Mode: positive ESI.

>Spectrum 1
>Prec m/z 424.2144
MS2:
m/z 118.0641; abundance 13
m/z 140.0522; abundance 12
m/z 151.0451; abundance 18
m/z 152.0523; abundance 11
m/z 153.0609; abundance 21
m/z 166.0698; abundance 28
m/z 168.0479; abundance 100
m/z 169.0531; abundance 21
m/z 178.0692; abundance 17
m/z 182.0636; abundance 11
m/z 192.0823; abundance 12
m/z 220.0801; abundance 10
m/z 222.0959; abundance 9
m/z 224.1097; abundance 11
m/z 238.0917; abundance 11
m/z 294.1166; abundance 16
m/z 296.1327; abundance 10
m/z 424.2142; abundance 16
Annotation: Best ion formula, uncertain: C22H34NO5S+. This ion alone may not settle the call. Confidence 0.53. Eluted at 8.7 min.
Peaks:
- 424.2142 C22H34NO5S+ precursor
- 296.1327 C15H22NO3S+ loss of C7H12O2
- 294.1166 C15H20NO3S+ loss of C7H14O2
- 222.0959 C12H16NOS+
- 220.0801 C12H14NOS+
- 182.0636 C9H12NOS+
- 151.0451 C8H9NS+•
- 118.0641 C8H8N+

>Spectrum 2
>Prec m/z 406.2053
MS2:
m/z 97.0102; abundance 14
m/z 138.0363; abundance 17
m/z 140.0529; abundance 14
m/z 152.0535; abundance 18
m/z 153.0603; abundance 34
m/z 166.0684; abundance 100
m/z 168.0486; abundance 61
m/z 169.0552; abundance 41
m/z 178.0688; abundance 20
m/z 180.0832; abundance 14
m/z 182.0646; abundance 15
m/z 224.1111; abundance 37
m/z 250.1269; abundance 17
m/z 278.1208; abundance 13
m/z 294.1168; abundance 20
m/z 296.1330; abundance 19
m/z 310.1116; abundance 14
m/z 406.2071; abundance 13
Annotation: C22H32NO4S+; most likely C22H31NO4S as [M+H]+. No structure assigned. Confidence 0.75. Eluted at 9.2 min.
Peaks:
- 406.2071 C22H32NO4S+ precursor
- 310.1116 C15H20NO4S+ loss of C7H12
- 296.1330 C15H22NO3S+ loss of C7H10O
- 294.1168 C15H20NO3S+ loss of C7H12O
- 278.1208 C15H20NO2S+ loss of C7H12O2
- 250.1269 C14H20NOS+ loss of C8H12O3
- 169.0552 C8H11NOS+•
- 97.0102 C5H5S+

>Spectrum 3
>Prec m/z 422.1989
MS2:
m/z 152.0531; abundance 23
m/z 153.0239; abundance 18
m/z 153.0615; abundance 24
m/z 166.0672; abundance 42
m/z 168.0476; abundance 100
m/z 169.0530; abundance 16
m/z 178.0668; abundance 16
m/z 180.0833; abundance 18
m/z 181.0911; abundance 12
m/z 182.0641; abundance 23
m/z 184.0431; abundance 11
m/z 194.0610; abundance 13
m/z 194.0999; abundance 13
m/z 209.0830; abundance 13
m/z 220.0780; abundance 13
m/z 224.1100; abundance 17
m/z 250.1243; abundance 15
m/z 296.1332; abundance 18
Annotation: Ranked ion formulas (unconfirmed): C22H32NO5S+ (100% of fragment height). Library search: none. Eluted at 8.9 min.

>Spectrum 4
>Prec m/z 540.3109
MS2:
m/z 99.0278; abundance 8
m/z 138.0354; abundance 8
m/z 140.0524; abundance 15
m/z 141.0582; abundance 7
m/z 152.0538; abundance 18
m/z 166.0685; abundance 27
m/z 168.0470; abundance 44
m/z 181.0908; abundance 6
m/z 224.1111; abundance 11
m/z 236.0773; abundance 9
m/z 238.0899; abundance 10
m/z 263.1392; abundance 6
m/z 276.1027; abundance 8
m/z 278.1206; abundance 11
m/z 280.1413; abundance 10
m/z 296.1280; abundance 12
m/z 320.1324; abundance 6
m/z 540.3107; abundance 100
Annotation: Best ion formula, uncertain: C27H46N3O6S+. Likely class: Macrolides and analogues. Confidence 0.54. Eluted at 7.8 min.
Peaks:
- 540.3107 C27H46N3O6S+ precursor
- 320.1324 C17H22NO3S+
- 280.1413 C14H20N2O4+•
- 278.1206 C15H20NO2S+
- 263.1392 C14H19N2O3+
- 238.0899 C12H16NO2S+
- 181.0908 C10H15NS+•

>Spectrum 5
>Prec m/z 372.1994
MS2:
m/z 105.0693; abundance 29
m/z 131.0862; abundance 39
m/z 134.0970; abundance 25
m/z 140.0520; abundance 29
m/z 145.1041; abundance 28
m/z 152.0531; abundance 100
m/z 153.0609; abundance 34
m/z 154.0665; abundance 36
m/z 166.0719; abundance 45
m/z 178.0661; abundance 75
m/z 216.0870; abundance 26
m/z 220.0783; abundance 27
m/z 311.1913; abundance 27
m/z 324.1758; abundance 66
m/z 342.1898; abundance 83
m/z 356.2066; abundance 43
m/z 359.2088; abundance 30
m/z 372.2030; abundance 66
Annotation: Losses from the precursor: CH2O to 342.1898. Small ions: 134.0970 C9H12N+, 131.0862 C10H11+, 105.0693 C8H9+. No formula scored well. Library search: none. Eluted at 7.8 min.

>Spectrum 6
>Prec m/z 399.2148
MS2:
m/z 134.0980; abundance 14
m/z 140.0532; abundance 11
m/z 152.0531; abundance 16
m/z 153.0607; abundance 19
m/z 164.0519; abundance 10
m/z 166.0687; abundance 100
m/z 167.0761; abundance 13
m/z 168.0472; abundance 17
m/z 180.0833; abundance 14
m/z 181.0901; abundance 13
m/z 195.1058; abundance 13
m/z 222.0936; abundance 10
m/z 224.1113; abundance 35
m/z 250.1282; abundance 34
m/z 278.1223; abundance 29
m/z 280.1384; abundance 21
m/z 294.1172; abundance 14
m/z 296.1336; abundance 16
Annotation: Best ion formula, uncertain: C20H35N2O2S2+. Confidence 0.56. Eluted at 9.2 min.
Peaks:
- 280.1384 C12H26NO2S2+ loss of C8H9N
- 250.1282 C11H24NOS2+ loss of C9H11NO
- 222.0936 C12H16NOS+ loss of C8H19NOS
- 167.0761 C9H13NS+•
- 164.0519 C9H10NS+

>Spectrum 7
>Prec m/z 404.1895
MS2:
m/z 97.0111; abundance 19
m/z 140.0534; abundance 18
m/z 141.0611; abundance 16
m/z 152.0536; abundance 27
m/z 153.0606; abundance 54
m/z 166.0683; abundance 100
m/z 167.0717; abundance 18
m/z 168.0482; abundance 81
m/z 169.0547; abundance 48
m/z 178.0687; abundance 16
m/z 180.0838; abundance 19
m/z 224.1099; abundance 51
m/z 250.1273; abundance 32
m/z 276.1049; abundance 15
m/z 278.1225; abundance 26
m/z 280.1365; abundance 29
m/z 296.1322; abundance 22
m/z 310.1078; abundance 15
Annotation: No formula scored well. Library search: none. Eluted at 9.0 min.

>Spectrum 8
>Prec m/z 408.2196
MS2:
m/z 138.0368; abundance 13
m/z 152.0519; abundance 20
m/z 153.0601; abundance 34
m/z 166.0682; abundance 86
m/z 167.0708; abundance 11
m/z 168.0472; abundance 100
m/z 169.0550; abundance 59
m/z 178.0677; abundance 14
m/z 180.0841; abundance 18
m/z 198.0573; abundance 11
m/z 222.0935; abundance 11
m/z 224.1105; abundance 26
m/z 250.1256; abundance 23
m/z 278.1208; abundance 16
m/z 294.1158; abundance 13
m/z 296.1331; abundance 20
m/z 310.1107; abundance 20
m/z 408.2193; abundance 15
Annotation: Ranked ion formulas (unconfirmed): C22H34NO4S+ (100% of fragment height). If right, neutral C22H33NO4S, [M+H]+. If C22H34NO4S+: fragment formulas: 310.1107 C15H20NO4S+, 296.1331 C15H22NO3S+, 294.1158 C15H20NO3S+, 278.1208 C15H20NO2S+, 250.1256 C14H20NOS+, 222.0935 C12H16NOS+, 198.0573 C9H12NO2S+. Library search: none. Eluted at 9.0 min.

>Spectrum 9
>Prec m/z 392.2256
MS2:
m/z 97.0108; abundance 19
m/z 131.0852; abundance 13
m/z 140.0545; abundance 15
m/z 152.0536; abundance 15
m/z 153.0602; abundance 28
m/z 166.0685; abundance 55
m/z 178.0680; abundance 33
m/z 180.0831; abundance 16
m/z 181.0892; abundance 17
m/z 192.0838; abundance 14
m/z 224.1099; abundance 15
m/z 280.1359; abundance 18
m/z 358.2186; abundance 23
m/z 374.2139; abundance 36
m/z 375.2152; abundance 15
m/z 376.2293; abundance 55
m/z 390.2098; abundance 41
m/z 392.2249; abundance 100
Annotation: Best ion formula, uncertain: C22H34NO3S+. Confidence 0.77. Eluted at 7.8 min.
Peaks:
- 392.2249 C22H34NO3S+ precursor
- 374.2139 C22H32NO2S+ loss of H2O
- 280.1359 C15H22NO2S+ loss of C7H12O
- 192.0838 C11H14NS+
- 181.0892 C7H17O3S+
- 131.0852 C10H11+
- 97.0108 C5H5S+

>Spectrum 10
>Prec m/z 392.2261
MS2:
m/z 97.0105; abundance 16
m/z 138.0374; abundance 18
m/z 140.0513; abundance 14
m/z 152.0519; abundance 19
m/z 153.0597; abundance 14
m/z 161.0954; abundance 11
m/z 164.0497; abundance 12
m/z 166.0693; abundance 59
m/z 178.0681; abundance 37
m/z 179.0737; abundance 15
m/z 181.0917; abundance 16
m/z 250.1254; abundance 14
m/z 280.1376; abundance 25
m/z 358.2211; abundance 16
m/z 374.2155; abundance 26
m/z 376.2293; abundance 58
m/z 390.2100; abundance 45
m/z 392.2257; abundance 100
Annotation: Best ion formula, uncertain: C22H34NO3S+. Confidence 0.77. Eluted at 8.3 min.
Peaks:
- 392.2257 C22H34NO3S+ precursor
- 374.2155 C22H32NO2S+ loss of H2O
- 280.1376 C15H22NO2S+ loss of C7H12O
- 250.1254 C14H20NOS+ loss of C8H14O2
- 181.0917 C10H15NS+•
- 161.0954 C11H13O+
- 97.0105 C5H5S+

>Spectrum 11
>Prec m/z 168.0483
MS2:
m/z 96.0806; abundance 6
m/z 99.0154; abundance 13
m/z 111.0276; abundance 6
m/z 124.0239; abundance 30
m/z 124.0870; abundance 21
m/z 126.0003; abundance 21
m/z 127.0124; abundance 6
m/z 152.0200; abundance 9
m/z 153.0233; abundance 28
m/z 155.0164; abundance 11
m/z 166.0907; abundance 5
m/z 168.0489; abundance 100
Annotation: Best ion formula, uncertain: C8H10NOS+. This spectrum alone may not be enough to confirm it. Eluted at 8.5 min.

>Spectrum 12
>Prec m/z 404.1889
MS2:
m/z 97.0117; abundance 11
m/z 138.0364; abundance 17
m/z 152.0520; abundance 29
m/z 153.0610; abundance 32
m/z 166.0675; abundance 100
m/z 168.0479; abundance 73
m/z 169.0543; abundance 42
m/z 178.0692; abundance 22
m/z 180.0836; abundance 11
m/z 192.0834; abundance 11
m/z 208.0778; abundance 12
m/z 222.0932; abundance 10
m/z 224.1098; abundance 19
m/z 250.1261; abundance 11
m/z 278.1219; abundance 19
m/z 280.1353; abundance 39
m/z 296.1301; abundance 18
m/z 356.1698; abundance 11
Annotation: Ranked ion formulas (unconfirmed): C22H30NO4S+ (93% of fragment height). If right, neutral C22H29NO4S, [M+H]+. If C22H30NO4S+: assigned ions: 356.1698 C21H26NO2S+, 296.1301 C15H22NO3S+, 280.1353 C15H22NO2S+, 278.1219 C15H20NO2S+, 250.1261 C14H20NOS+, 222.0932 C12H16NOS+, 192.0834 C11H14NS+. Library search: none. Eluted at 8.5 min.

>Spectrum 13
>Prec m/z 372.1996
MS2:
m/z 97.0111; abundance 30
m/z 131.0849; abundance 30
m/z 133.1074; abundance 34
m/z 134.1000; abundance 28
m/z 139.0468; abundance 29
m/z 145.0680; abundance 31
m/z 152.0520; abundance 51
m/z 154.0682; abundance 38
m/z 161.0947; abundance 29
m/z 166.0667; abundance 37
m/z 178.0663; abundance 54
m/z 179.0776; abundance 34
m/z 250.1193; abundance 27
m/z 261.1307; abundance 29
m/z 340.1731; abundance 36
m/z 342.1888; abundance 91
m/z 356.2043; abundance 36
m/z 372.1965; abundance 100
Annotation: Losses from the precursor: CH2O to 342.1888, CH4O to 340.1731. Small ions: 131.0849 C10H11+. No formula scored well. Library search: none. Eluted at 8.4 min.

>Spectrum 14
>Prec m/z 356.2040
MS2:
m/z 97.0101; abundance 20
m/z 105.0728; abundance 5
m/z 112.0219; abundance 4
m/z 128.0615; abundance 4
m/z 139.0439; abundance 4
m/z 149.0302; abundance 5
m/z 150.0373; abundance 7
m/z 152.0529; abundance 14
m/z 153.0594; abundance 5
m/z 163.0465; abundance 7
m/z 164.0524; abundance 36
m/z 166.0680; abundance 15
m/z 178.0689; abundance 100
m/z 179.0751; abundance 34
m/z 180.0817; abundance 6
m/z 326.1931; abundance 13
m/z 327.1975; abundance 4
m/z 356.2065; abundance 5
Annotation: Losses from the precursor: CH2O to 326.1931. Ranked ion formulas (unconfirmed): C22H30NOS+ (87% of fragment height). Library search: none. Eluted at 8.4 min.

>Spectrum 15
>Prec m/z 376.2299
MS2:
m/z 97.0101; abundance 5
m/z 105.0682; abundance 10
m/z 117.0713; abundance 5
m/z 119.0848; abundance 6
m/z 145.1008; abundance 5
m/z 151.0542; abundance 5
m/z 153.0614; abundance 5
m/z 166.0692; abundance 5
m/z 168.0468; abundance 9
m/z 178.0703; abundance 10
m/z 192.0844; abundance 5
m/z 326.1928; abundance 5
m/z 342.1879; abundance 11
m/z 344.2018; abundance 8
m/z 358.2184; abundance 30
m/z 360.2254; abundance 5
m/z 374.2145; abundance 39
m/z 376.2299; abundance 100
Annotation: Losses from the precursor: H2O to 358.2184, CH4O to 344.2018. Small ions: 145.1008 C11H13+, 119.0848 C9H11+. Ranked ion formulas (unconfirmed): C22H34NO2S+ (77% of fragment height). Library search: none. Eluted at 7.9 min.

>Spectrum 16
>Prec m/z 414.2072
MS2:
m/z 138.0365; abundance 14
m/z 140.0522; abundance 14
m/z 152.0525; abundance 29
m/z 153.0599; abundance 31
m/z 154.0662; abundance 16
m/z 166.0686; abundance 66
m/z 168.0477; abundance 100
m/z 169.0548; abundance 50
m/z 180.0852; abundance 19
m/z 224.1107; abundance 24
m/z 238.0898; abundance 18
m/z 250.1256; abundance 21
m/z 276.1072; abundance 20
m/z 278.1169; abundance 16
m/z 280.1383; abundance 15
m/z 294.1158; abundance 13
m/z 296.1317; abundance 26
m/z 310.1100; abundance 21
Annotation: Ranked ion formulas (unconfirmed): C19H32N3O5S+ (91% of fragment height). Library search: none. Eluted at 7.9 min.

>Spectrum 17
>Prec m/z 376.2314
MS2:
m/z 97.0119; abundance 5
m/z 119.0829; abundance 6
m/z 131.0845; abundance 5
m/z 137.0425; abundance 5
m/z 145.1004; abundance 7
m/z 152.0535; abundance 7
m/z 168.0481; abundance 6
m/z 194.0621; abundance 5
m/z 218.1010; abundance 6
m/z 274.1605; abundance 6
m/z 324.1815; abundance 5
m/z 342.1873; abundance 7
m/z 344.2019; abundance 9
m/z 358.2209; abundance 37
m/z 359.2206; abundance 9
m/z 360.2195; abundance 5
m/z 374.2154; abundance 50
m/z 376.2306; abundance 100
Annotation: Losses from the precursor: H2O to 358.2209. Small ions: 145.1004 C11H13+. Ranked ion formulas (unconfirmed): C22H34NO2S+ (68% of fragment height). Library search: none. Eluted at 8.4 min.

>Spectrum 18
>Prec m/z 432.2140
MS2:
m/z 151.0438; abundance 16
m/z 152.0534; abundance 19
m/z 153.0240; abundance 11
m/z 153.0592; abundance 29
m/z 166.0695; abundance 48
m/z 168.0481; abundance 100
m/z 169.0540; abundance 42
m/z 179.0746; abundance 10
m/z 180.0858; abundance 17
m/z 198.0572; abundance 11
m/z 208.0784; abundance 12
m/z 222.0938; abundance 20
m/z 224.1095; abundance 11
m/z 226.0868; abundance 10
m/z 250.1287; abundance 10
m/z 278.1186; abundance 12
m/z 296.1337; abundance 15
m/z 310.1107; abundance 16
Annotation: No formula scored well. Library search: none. Eluted at 8.3 min.

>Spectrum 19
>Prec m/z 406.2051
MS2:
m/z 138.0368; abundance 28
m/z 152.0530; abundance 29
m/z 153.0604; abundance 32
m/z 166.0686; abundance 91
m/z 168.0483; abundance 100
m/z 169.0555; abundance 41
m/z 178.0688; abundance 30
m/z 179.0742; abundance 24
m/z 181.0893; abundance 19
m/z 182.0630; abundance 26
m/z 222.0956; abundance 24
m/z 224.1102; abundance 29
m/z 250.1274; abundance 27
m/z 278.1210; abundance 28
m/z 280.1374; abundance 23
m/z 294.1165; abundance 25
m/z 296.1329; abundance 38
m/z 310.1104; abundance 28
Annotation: C22H32NO4S+; most likely C22H31NO4S as [M+H]+. No structure assigned. Confidence 0.75. Eluted at 8.6 min.
Peaks:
- 310.1104 C15H20NO4S+ loss of C7H12
- 296.1329 C15H22NO3S+ loss of C7H10O
- 294.1165 C15H20NO3S+ loss of C7H12O
- 280.1374 C15H22NO2S+ loss of C7H10O2
- 278.1210 C15H20NO2S+ loss of C7H12O2
- 250.1274 C14H20NOS+ loss of C8H12O3
- 222.0956 C12H16NOS+ loss of C10H16O3
- 182.0630 C9H12NOS+
- 181.0893 C7H17O3S+
- 179.0742 C7H15O3S+
- 169.0555 C8H11NOS+•

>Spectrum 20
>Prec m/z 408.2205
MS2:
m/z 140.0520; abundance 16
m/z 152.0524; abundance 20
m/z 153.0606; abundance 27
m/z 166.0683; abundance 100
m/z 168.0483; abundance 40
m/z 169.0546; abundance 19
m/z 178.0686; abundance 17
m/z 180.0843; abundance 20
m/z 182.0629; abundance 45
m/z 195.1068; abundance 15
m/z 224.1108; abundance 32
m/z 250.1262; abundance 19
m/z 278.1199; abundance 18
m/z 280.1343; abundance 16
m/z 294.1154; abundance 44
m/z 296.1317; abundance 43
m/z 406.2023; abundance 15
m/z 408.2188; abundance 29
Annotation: Ranked ion formulas (unconfirmed): C22H34NO4S+ (96% of fragment height). If right, neutral C22H33NO4S, [M+H]+. If C22H34NO4S+: fragment formulas: 296.1317 C15H22NO3S+, 294.1154 C15H20NO3S+, 278.1199 C15H20NO2S+, 250.1262 C14H20NOS+, 182.0629 C9H12NOS+. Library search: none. Eluted at 7.9 min.

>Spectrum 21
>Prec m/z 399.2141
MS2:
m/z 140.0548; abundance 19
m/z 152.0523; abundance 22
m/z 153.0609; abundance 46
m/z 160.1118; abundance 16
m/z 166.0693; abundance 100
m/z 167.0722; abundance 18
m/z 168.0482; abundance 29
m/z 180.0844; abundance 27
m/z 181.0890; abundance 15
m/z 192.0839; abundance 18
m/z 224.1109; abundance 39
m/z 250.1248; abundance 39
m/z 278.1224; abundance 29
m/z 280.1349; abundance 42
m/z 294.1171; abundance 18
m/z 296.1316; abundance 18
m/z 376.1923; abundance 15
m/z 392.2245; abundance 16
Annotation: Best ion formula, uncertain: C20H35N2O2S2+. Confidence 0.56. Eluted at 8.6 min.
Peaks:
- 280.1349 C15H22NO2S+ loss of C5H13NS
- 250.1248 C14H20NOS+ loss of C6H15NOS
- 192.0839 C11H14NS+
- 181.0890 C13H11N+•
- 160.1118 C11H14N+

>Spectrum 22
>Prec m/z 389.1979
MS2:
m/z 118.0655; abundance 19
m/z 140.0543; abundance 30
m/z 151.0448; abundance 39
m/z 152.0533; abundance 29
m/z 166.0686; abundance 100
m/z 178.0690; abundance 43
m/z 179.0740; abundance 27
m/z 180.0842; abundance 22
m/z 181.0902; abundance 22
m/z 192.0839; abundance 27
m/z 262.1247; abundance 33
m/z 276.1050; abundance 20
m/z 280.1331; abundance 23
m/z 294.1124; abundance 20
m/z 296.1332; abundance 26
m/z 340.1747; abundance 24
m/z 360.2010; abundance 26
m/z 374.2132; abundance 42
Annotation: Small ions: 118.0655 C8H8N+. No formula scored well. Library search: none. Eluted at 8.3 min.

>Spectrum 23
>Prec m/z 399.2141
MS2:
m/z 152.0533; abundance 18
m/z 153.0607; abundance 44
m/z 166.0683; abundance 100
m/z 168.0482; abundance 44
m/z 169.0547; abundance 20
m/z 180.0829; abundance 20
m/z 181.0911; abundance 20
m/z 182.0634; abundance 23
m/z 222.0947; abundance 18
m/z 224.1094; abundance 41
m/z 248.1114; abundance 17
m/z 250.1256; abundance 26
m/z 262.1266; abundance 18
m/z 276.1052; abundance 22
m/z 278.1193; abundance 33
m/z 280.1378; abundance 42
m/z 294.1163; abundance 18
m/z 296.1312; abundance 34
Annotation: Best ion formula, uncertain: C20H35N2O2S2+. Confidence 0.56. Eluted at 7.8 min.
Peaks:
- 280.1378 C15H22NO2S+ loss of C5H13NS
- 278.1193 C15H20NO2S+ loss of C5H15NS
- 262.1266 C15H20NOS+ loss of C5H15NOS
- 250.1256 C14H20NOS+ loss of C6H15NOS
- 248.1114 C14H18NOS+ loss of C6H17NOS
- 222.0947 C12H16NOS+ loss of C8H19NOS
- 182.0634 C9H12NOS+
- 181.0911 C10H15NS+•
- 169.0547 C8H11NOS+•

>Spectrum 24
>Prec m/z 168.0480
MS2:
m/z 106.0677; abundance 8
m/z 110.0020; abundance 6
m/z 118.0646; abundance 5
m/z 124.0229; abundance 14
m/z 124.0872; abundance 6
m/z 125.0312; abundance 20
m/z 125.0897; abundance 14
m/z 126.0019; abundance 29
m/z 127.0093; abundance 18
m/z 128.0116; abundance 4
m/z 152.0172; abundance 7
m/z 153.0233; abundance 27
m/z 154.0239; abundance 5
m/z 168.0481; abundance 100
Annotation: Best ion formula, uncertain: C8H10NOS+. This spectrum alone may not be enough to confirm it. Eluted at 7.9 min.

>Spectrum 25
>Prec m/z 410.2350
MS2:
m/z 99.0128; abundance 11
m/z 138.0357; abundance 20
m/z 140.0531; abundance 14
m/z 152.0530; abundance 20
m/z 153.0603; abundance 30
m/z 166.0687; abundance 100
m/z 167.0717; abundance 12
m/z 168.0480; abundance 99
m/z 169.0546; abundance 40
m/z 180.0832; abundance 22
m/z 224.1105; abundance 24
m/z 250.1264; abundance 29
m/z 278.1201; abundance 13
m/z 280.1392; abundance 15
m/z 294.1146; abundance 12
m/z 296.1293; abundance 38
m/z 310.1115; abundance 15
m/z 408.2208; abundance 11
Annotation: Ranked ion formulas (unconfirmed): C22H36NO4S+ (88% of fragment height). If C22H36NO4S+: fragments: 310.1115 C15H20NO4S+, 296.1293 C15H22NO3S+, 294.1146 C15H20NO3S+, 278.1201 C15H20NO2S+, 250.1264 C14H20NOS+. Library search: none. Eluted at 8.9 min.

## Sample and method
Organism or sample type: Cyanobacteria
Acquired on: maXis
Dataset: Cyanobacteria Plate 32 33 34
